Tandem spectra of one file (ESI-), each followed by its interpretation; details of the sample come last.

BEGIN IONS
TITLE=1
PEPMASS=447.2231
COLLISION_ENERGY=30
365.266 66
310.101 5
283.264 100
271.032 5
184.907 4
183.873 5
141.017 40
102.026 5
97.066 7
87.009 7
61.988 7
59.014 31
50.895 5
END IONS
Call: Best ion formula, uncertain: C21H35O10-. Another ion of the same compound would help confirm this. Estimated probability 0.73. The spectrum may be mixed. Observed at 6.2 min.
Peak formulas, by exact mass: m/z 59.014 C2H3O2-; m/z 87.009 C3H3O3-; m/z 97.066 C6H9O-

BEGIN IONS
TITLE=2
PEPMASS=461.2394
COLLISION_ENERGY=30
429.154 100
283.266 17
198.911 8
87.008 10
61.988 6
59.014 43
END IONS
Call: Best ion formula, uncertain: C22H37O10-. This scan alone may not settle the call. Much of the strong signal is not assigned to this ion. The spectrum may be mixed. Observed at 6.3 min.

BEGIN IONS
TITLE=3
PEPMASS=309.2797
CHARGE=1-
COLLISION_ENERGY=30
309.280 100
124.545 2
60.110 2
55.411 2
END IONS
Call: Best ion formula, uncertain: C20H37O2-. This scan alone may not settle the call. Observed at 6.3 min.

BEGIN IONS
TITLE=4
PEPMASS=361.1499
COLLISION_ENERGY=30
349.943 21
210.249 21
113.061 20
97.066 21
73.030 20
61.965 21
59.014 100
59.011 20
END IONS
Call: Composition C16H25O9-; not identified further. This scan alone may not settle the call. Estimated probability 0.95. The spectrum may be mixed. Observed at 6.3 min.
Peak formulas, by exact mass: m/z 59.014 C2H3O2-; m/z 73.030 C3H5O2-; m/z 97.066 C6H9O-; m/z 113.061 C6H9O2-

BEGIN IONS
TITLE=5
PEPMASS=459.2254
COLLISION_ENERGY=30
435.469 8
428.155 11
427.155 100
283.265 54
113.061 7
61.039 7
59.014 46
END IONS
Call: Not annotated. The spectrum may be mixed. Observed at 6.3 min.

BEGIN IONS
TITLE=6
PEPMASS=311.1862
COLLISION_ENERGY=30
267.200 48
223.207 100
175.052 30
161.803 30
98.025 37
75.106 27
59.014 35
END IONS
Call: Composition C17H27O5-; not identified further. This scan alone may not settle the call. The spectrum may be mixed. Observed at 6.3 min.

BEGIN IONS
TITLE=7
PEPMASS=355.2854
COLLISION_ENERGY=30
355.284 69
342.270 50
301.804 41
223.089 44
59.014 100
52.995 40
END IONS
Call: Best ion formula, uncertain: C21H39O4-. Much of the strong signal is not assigned to this ion. The spectrum may be mixed. Observed at 6.3 min.

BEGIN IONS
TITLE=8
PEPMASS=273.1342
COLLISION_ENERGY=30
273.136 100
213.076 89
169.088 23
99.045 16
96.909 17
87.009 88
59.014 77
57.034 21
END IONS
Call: Composition C13H21O6-; not identified further. Estimated probability 1.00. The spectrum may be mixed. Observed at 6.3 min.
Peak formulas, by exact mass: m/z 57.034 C3H5O-; m/z 59.014 C2H3O2-; m/z 87.009 C3H3O3- loss of C10H18O3; m/z 99.045 C5H7O2- loss of C8H14O4; m/z 169.088 C9H13O3- loss of C4H8O3; m/z 273.136 precursor

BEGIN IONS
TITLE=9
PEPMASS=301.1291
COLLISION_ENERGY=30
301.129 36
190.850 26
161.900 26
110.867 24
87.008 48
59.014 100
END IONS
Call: Best ion formula, uncertain: C14H21O7-. Estimated probability 0.72. The spectrum may be mixed. Observed at 6.3 min.
Peak formulas, by exact mass: m/z 59.014 C2H3O2-; m/z 87.008 C3H3O3-; m/z 301.129 precursor

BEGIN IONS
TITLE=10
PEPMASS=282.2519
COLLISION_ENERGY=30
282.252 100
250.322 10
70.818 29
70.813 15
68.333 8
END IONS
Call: Best ion formula, uncertain: C18H33O2-. The selected precursor is its M+1 isotope peak. Observed at 6.3 min.

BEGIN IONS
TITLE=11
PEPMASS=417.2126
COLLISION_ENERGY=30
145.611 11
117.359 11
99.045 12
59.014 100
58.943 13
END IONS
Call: Best ion formula, uncertain: C20H33O9-. Estimated probability 0.85. The spectrum may be mixed. Observed at 6.3 min.
Peak formulas, by exact mass: m/z 59.014 C2H3O2-; m/z 99.045 C5H7O2-

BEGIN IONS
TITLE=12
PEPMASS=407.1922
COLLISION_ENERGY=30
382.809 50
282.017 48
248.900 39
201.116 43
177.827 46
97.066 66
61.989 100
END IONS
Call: Best ion formula, uncertain: C18H31O10-. This scan alone may not settle the call. Much of the strong signal is not assigned to this ion. Observed at 6.3 min.

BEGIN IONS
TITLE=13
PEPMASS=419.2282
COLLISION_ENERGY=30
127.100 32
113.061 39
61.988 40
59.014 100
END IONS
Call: Best ion formula, uncertain: C20H35O9-. Estimated probability 0.59. The spectrum may be mixed. Observed at 6.3 min.
Peak formulas, by exact mass: m/z 59.014 C2H3O2-; m/z 113.061 C6H9O2-

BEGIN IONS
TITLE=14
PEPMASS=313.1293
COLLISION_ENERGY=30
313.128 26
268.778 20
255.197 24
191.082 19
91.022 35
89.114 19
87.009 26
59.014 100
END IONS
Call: Composition C15H21O7-; not identified further. This scan alone may not settle the call. Estimated probability 0.96. The spectrum may be mixed. Observed at 6.3 min.
Peak formulas, by exact mass: m/z 59.014 C2H3O2-; m/z 87.009 C3H3O3-; m/z 313.128 precursor

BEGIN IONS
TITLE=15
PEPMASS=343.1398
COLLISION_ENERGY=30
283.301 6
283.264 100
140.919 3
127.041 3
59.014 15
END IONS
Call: Best ion formula, uncertain: C16H23O8-. This scan alone may not settle the call. Much of the strong signal is not assigned to this ion. The spectrum may be mixed. Observed at 6.3 min.

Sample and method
Sample origin: Caenorhabditis elegans
Acquired on: Thermo Orbitrap ID-X Tribrid
Material: whole worms (day 1 adults)
Genotype: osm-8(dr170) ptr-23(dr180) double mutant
Medium: NGM plates with OP50, 51 mM NaCl
Method: negative mode lipidomics, C18
Time: day 1 adult
Run details: sample source: C.Elegans tissue
Dataset: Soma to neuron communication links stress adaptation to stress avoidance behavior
